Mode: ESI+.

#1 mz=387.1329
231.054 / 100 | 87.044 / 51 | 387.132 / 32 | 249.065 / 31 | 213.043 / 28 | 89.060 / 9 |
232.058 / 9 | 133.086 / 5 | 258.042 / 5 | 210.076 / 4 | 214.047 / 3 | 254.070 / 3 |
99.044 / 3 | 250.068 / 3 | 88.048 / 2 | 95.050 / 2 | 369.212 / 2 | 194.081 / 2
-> By mass alone: 89.060 C4H9O2+, 87.044 C4H7O2+. Ranked ion formulas (unconfirmed): C15H23N4O6S+ 0.13. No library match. Retention 123 s.

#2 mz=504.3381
89.060 / 100 "C4H9O2+" | 133.086 / 76 "C6H13O3+" | 177.112 / 24 "C8H17O4+" | 459.280 / 16 "C20H43O11+ (C2H7N lost)" | 87.044 / 8 "C4H7O2+" | 504.339 / 8 "C22H50NO11+ (precursor)" |
197.081 / 6 "C10H13O4+" | 103.039 / 5 "C4H7O3+" | 134.089 / 4 | 90.063 / 4 | 221.139 / 4 | 131.070 / 3 |
447.348 / 3 | 460.286 / 3 | 178.116 / 2 | 131.049 / 2 | 175.096 / 2 | 283.175 / 2 |
492.406 / 2
-> Tentatively CCOCCOCCOCCOCCOCCOCCOCCOCCOCCOCCO (C22H46O11, [M+NH4]+). Class: Organooxygen compounds. Confidence 0.63. Retention 119 s.
Candidates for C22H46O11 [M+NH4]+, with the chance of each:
  CCOCCOCCOCCOCCOCCOCCOCCOCCOCCOCCO: 0.63
  OCCOCCOCCOCCOCCCCOCCOCCOCCOCCOCCO: 0.03
  not listed: 0.34

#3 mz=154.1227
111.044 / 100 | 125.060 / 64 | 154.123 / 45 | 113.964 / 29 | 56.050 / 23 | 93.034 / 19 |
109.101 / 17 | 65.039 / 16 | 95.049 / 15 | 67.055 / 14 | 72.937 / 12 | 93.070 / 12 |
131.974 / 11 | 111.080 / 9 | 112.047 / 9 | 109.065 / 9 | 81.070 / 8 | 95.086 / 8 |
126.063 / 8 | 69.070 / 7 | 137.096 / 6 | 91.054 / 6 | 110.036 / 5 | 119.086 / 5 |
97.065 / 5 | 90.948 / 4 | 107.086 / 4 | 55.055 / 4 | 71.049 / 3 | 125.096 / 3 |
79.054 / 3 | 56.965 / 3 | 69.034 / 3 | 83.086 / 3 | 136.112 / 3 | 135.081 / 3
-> The ion is C9H16NO+. Some main peaks are unassigned, so the spectrum may be mixed. Retention 118 s.

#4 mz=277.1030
277.104 / 100 "C13H18NaO5+ (precursor)" | 99.044 / 73 "C5H7O2+ (C8H11NaO3 lost)" | 125.096 / 54 "C8H13O+ (C5H5NaO4 lost)" | 181.086 / 26 "C10H13O3+ (C3H5NaO2 lost)" | 107.086 / 26 "C8H11+ (C5H7NaO5 lost)" | 241.144 / 21 |
143.107 / 18 "C8H15O2+ (C5H3NaO3 lost)" | 71.049 / 11 "C4H7O+" | 95.049 / 8 "C6H7O+ (C7H11NaO4 lost)" | 199.097 / 8 "C10H15O4+ (C3H3NaO lost)" | 126.100 / 7 | 223.133 / 6 |
95.086 / 6 "C7H11+ (C6H7NaO5 lost)" | 93.070 / 6 "C7H9+ (C6H9NaO5 lost)" | 59.050 / 6 "C3H7O+" | 111.080 / 5 "C7H11O+ (C6H7NaO4 lost)" | 243.123 / 5 | 135.081 / 5 "C9H11O+ (C4H7NaO4 lost)" |
109.065 / 5 "C7H9O+ (C6H9NaO4 lost)" | 74.097 / 5 | 97.065 / 5 "C6H9O+ (C7H9NaO4 lost)" | 139.076 / 5 "C8H11O2+ (C5H7NaO3 lost)" | 197.117 / 5 "C11H17O3+ (C2HNaO2 lost)" | 242.147 / 5 |
123.080 / 5 "C8H11O+ (C5H7NaO4 lost)" | 81.070 / 5 "C6H9+ (C7H9NaO5 lost)" | 153.091 / 5 "C9H13O2+ (C4H5NaO3 lost)" | 100.047 / 5 | 85.065 / 4 "C5H9O+ (C8H9NaO4 lost)" | 155.107 / 4 "C9H15O2+ (C4H3NaO3 lost)" |
137.097 / 4 "C9H13O+ (C4H5NaO4 lost)" | 191.023 / 4 | 141.091 / 4 "C8H13O2+ (C5H5NaO3 lost)" | 83.049 / 4 "C5H7O+ (C8H11NaO4 lost)" | 235.170 / 4 | 109.101 / 3 "C8H13+ (C5H5NaO5 lost)"
-> Best ion formula, uncertain: C13H18NaO5+. This scan alone may not settle the call. Confidence 0.62. Retention 124 s.

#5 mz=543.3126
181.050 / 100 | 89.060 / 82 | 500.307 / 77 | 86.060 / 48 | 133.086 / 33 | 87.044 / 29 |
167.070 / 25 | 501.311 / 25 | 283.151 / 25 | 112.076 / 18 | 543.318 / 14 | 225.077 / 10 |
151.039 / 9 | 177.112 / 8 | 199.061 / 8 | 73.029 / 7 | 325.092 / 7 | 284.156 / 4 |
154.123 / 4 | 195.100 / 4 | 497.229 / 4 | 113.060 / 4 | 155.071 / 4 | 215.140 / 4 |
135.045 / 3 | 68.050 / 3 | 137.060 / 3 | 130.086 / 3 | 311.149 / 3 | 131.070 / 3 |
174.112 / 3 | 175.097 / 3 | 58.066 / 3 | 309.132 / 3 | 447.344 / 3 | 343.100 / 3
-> Neutral losses: HNCO to 500.307. By mass alone: 112.076 C6H10NO+, 89.060 C4H9O2+, 87.044 C4H7O2+, 86.060 C4H8NO+, 73.029 C3H5O2+. Possible markers: 89.060 (polyethylene glycol unit). Ranked ion formulas (unconfirmed): C27H47N2O7S+ 0.12. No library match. Retention 117 s.

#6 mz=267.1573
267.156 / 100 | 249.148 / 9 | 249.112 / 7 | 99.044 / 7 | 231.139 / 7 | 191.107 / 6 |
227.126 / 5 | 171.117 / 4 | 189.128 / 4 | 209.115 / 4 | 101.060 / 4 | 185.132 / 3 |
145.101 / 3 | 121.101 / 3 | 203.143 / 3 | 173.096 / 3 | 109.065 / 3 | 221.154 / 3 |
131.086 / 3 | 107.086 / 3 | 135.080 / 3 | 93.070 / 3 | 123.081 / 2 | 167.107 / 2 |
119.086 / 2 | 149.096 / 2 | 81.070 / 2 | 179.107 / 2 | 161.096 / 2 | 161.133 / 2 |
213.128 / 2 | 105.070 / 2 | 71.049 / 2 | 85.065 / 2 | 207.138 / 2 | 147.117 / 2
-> Neutral losses: H2O to 249.148. By mass alone: 161.133 C12H17+, 147.117 C11H15+, 145.101 C11H13+, 131.086 C10H11+, 121.101 C9H13+, 119.086 C9H11+, 107.086 C8H11+, 105.070 C8H9+, 93.070 C7H9+, 81.070 C6H9+, 71.049 C4H7O+. No formula scored well. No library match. Retention 124 s.

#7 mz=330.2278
116.107 / 100 "C6H14NO+" | 163.076 / 59 "C10H11O2+ (C7H21NO3 lost)" | 330.228 / 53 "C17H32NO5+ (precursor)" | 269.136 / 43 | 123.117 / 26 "C9H15+" | 137.060 / 23 "C8H9O2+ (C9H23NO3 lost)" |
211.145 / 22 | 189.091 / 13 | 102.091 / 12 "C5H12NO+" | 81.070 / 11 "C6H9+" | 99.044 / 11 "C5H7O2+" | 76.076 / 9 "C3H10NO+" |
229.075 / 8 | 270.139 / 8 | 209.117 / 8 | 125.060 / 8 "C7H9O2+" | 123.081 / 8 "C8H11O+" | 125.096 / 8 "C8H13O+" |
207.103 / 7 | 117.111 / 7 | 115.039 / 7 "C5H7O3+" | 161.097 / 6 "C11H13O+ (C6H19NO4 lost)" | 231.138 / 6 "C15H19O2+ (C2H13NO3 lost)" | 151.075 / 6 "C9H11O2+ (C8H21NO3 lost)" |
95.049 / 6 "C6H7O+" | 149.060 / 6 "C9H9O2+ (C8H23NO3 lost)" | 95.086 / 6 "C7H11+" | 111.081 / 5 "C7H11O+" | 109.065 / 5 "C7H9O+" | 181.086 / 5 "C10H13O3+ (C7H19NO2 lost)" |
97.065 / 5 "C6H9O+" | 161.060 / 5 "C10H9O2+ (C7H23NO3 lost)" | 127.075 / 5 "C7H11O2+" | 84.081 / 5 "C5H10N+" | 193.134 / 5 | 271.151 / 5
-> Best ion formula, uncertain: C17H32NO5+. Confidence 0.81. Retention 117 s.

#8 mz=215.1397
154.123 / 100 "C9H16NO+ (CH3NO2 lost)" | 172.133 / 42 "C9H18NO2+ (HNCO lost)" | 137.096 / 21 "C9H13O+ (CH6N2O2 lost)" | 109.101 / 20 "C8H13+ (C2H6N2O3 lost)" | 56.050 / 11 "C3H6N+ (C7H13NO3 lost)" | 155.126 / 11 |
67.055 / 6 "C5H7+ (C5H12N2O3 lost)" | 69.070 / 6 "C5H9+ (C5H10N2O3 lost)" | 173.137 / 5 | 119.086 / 4 "C9H11+ (CH8N2O3 lost)" | 95.086 / 4 "C7H11+ (C3H8N2O3 lost)" | 136.112 / 3 |
197.130 / 3 | 111.117 / 3 | 138.099 / 2 | 91.054 / 2
-> [M+H]+ of C10H18N2O3, probably Dethiobiotin, CC1NC(=O)NC1CCCCCC(=O)O. Confidence 0.78. Retention 118 s.
Candidates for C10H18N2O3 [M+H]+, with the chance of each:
  Dethiobiotin, CC1NC(=O)NC1CCCCCC(=O)O: 0.78
  not listed: 0.22

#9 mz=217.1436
217.144 / 100 "C11H21O4+ (precursor)" | 97.101 / 96 "C7H13+ (C4H8O4 lost)" | 125.096 / 59 "C8H13O+ (C3H8O3 lost)" | 55.055 / 59 "C4H7+ (C7H14O4 lost)" | 107.086 / 38 "C8H11+ (C3H10O4 lost)" | 83.086 / 37 "C6H11+ (C5H10O4 lost)" |
79.054 / 35 "C6H7+ (C5H14O4 lost)" | 57.034 / 27 "C3H5O+ (C8H16O3 lost)" | 81.070 / 18 "C6H9+ (C5H12O4 lost)" | 67.055 / 16 "C5H7+ (C6H14O4 lost)" | 69.070 / 13 "C5H9+ (C6H12O4 lost)" | 183.102 / 10 "C10H15O3+ (CH6O lost)" |
143.107 / 9 "C8H15O2+ (C3H6O2 lost)" | 98.105 / 8 | 83.049 / 6 "C5H7O+ (C6H14O3 lost)" | 126.100 / 6 | 85.065 / 5 "C5H9O+ (C6H12O3 lost)" | 69.034 / 5 "C4H5O+ (C7H16O3 lost)" |
55.018 / 4 "C3H3O+ (C8H18O3 lost)" | 155.070 / 4 | 108.089 / 4 | 95.086 / 3 | 84.089 / 3 | 97.065 / 3 |
56.058 / 3 | 165.091 / 3 | 99.044 / 2 | 111.081 / 2 | 101.096 / 2 | 80.058 / 2 |
93.070 / 2 | 59.050 / 2
-> Tentatively the lipid MG 8:0;O (C11H22O5, [M+H-H2O]+). Confidence 0.78. Retention 121 s.

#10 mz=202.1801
143.107 / 100 "C8H15O2+ (C3H9N lost)" | 167.107 / 26 | 202.180 / 19 "C11H24NO2+ (precursor)" | 137.060 / 14 | 144.110 / 10 | 109.065 / 9 "C7H9O+ (C4H15NO lost)" |
149.096 / 8 | 107.086 / 7 "C8H11+ (C3H13NO2 lost)" | 119.086 / 6 | 137.096 / 6 | 121.101 / 4 "C9H13+ (C2H11NO2 lost)" | 81.070 / 4 |
185.117 / 3 | 168.110 / 3 | 71.086 / 3 | 139.075 / 3 | 95.086 / 3 | 111.080 / 2 |
99.081 / 2 | 151.070 / 2
-> Tentatively Hexanoylcholine, CCCCCC(=O)OCC[N+](C)(C)C (C11H24NO2, [M]+). Confidence 0.70. Retention 124 s.
Candidates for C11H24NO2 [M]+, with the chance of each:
  Hexanoylcholine, CCCCCC(=O)OCC[N+](C)(C)C: 0.70
  not listed: 0.30

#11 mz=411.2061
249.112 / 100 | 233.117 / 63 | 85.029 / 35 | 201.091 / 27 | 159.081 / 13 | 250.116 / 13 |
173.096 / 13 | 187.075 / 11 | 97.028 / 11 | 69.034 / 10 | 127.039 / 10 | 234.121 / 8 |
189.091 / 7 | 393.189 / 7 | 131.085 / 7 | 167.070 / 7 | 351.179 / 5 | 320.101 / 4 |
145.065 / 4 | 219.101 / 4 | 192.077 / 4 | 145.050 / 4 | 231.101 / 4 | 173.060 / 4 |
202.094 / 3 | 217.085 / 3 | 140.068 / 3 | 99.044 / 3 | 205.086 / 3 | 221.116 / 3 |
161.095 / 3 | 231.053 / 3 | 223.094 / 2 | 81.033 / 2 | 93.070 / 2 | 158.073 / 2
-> By mass alone: 131.085 C10H11+, 85.029 C4H5O2+, 69.034 C4H5O+. No formula scored well. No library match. Retention 121 s.

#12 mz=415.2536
89.060 / 100 "C4H9O2+ (piece *CCOCCO)" | 216.123 / 54 | 133.086 / 52 "C6H13O3+ (piece *CCOCCOCCO)" | 99.044 / 34 "C5H7O2+" | 123.117 / 21 "C9H15+" | 202.107 / 18 |
159.065 / 13 "C7H11O4+" | 177.112 / 11 "C8H17O4+ (piece *CCOCCOCCOCCO)" | 81.070 / 7 "C6H9+" | 87.044 / 6 "C4H7O2+" | 102.091 / 4 | 145.049 / 4 "C6H9O4+" |
115.039 / 4 | 117.055 / 4 | 73.029 / 4 | 90.063 / 3 | 134.089 / 3 | 84.081 / 3 |
176.092 / 3 | 242.139 / 2
-> [M+H]+ of C18H38O10, probably Nonaethylene glycol, OCCOCCOCCOCCOCCOCCOCCOCCOCCO. Confidence 0.86. Retention 115 s.
Candidates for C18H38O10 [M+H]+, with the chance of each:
  Nonaethylene glycol, OCCOCCOCCOCCOCCOCCOCCOCCOCCO: 0.86
  not listed: 0.14

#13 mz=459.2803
89.060 / 100 "C4H9O2+ (piece *CCOCCO)" | 133.086 / 54 "C6H13O3+ (piece *CCOCCOCCO)" | 99.044 / 12 "C5H7O2+" | 177.112 / 11 "C8H17O4+ (piece *CCOCCOCCOCCO)" | 87.044 / 8 "C4H7O2+" | 90.063 / 5 |
134.089 / 3 | 447.347 / 2 | 131.071 / 2 | 107.071 / 2 | 117.055 / 2
-> [M+H]+ of C20H42O11, probably decaethylene glycol, OCCOCCOCCOCCOCCOCCOCCOCCOCCOCCO. Confidence 0.77. Retention 119 s.
Candidates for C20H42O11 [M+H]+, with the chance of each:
  decaethylene glycol, OCCOCCOCCOCCOCCOCCOCCOCCOCCOCCO: 0.77
  not listed: 0.23

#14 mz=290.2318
209.154 / 100 "C13H21O2+ (C2H11NO2 lost)" | 237.112 / 44 | 255.122 / 41 | 99.044 / 29 "C5H7O2+ (C10H25NO2 lost)" | 195.102 / 28 | 227.164 / 27 "C13H23O3+ (C2H9NO lost)" |
123.080 / 25 "C8H11O+ (C7H21NO3 lost)" | 127.112 / 20 "C8H15O+ (C7H17NO3 lost)" | 151.112 / 20 "C10H15O+ (C5H17NO3 lost)" | 153.091 / 19 "C9H13O2+ (C6H19NO2 lost)" | 125.096 / 18 "C8H13O+ (C7H19NO3 lost)" | 210.157 / 17 |
141.091 / 17 "C8H13O2+ (C7H19NO2 lost)" | 111.081 / 17 "C7H11O+ (C8H21NO3 lost)" | 191.143 / 15 "C13H19O+ (C2H13NO3 lost)" | 127.075 / 15 "C7H11O2+ (C8H21NO2 lost)" | 133.101 / 14 "C10H13+ (C5H19NO4 lost)" | 85.065 / 13 "C5H9O+" |
71.049 / 13 "C4H7O+" | 167.107 / 12 | 173.133 / 12 "C13H17+ (C2H15NO4 lost)" | 249.074 / 12 | 107.086 / 11 "C8H11+ (C7H21NO4 lost)" | 109.101 / 11 "C8H13+ (C7H19NO4 lost)" |
109.065 / 11 "C7H9O+ (C8H23NO3 lost)" | 135.080 / 10 "C9H11O+ (C6H21NO3 lost)" | 273.133 / 10 | 139.076 / 9 "C8H11O2+ (C7H21NO2 lost)" | 177.091 / 9 | 119.085 / 9 "C9H11+ (C6H21NO4 lost)" |
149.096 / 9 "C10H13O+ (C5H19NO3 lost)" | 81.070 / 9 "C6H9+" | 101.060 / 9 "C5H9O2+ (C10H23NO2 lost)" | 99.081 / 8 "C6H11O+ (C9H21NO3 lost)" | 97.065 / 8 "C6H9O+ (C9H23NO3 lost)" | 121.101 / 8 "C9H13+ (C6H19NO4 lost)"
-> Best ion formula, uncertain: C15H32NO4+. Confidence 0.61. Retention 121 s.

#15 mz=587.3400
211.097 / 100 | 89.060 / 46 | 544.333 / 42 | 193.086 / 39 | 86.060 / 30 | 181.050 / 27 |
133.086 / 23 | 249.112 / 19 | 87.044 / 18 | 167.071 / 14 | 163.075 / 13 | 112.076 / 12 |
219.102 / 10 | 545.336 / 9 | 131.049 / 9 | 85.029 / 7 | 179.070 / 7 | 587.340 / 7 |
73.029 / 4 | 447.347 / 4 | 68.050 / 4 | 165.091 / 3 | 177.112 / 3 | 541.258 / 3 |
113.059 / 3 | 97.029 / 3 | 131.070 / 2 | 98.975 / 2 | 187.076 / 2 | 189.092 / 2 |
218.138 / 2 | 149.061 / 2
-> Neutral losses: HNCO to 544.333. By mass alone: 89.060 C4H9O2+, 87.044 C4H7O2+, 86.060 C4H8NO+, 85.029 C4H5O2+. Possible markers: 89.060 (polyethylene glycol unit). No formula scored well. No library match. Retention 120 s.

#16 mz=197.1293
137.096 / 100 "C9H13O+ (CH4N2O lost)" | 154.123 / 68 "C9H16NO+ (HNCO lost)" | 109.101 / 30 "C8H13+ (C2H4N2O2 lost)" | 67.055 / 18 "C5H7+ (C5H10N2O2 lost)" | 197.131 / 13 "C10H17N2O2+ (precursor)" | 138.100 / 12 |
119.086 / 10 "C9H11+ (CH6N2O2 lost)" | 179.107 / 9 | 56.050 / 9 "C3H6N+ (C7H11NO2 lost)" | 151.112 / 9 | 95.086 / 8 "C7H11+ (C3H6N2O2 lost)" | 93.070 / 7 "C7H9+ (C3H8N2O2 lost)" |
81.070 / 7 "C6H9+ (C4H8N2O2 lost)" | 133.101 / 7 | 155.127 / 7 | 109.065 / 6 "C7H9O+ (C3H8N2O lost)" | 69.070 / 6 "C5H9+ (C5H8N2O2 lost)" | 151.039 / 5 |
91.054 / 4 "C7H7+ (C3H10N2O2 lost)" | 95.049 / 4 "C6H7O+ (C4H10N2O lost)" | 180.101 / 4 | 179.071 / 4 | 113.964 / 4 | 107.086 / 4 |
137.061 / 4 | 125.060 / 4 | 123.080 / 3 | 99.044 / 3 | 73.029 / 3 | 71.049 / 3 |
111.080 / 3 | 97.065 / 3 | 110.104 / 3 | 153.048 / 3 | 161.096 / 3 | 105.070 / 3
-> Best ion formula, uncertain: C10H17N2O2+. This scan alone may not settle the call. Confidence 0.86. Retention 118 s.

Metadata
Sample origin: Homo sapiens
Mass spectrometer: Q Exactive
Study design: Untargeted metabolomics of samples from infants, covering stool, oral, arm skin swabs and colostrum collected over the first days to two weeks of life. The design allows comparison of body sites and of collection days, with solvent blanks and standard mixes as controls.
Time: day 4
Extract: ethanol-water (9:1)
Material: oral cavity swab
Method: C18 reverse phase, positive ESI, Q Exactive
